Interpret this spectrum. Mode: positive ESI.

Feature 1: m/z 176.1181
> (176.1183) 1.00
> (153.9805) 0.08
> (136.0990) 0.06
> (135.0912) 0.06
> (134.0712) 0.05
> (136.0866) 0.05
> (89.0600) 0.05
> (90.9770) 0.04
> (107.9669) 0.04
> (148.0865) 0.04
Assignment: Ion formula probably C10H14N3+. Elutes at 5.8 min.
Peaks:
  134.0712 C7H8N3+ (C3H6 lost)
  135.0912 C8H11N2+ (C2H3N lost)
  136.0866 C7H10N3+ (C3H4 lost)
  136.0990 C8H12N2+•
  148.0865 C8H10N3+ (C2H4 lost)
  176.1183 precursor

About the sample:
Species named by the depositors: Rattus norvegicus
Instrument: Q Exactive
Preparation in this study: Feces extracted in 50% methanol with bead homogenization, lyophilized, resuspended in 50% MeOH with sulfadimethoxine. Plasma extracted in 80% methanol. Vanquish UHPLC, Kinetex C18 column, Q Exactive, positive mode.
Sample metadata: method: wash method
Project: ONR Primary - Stool and Plasma
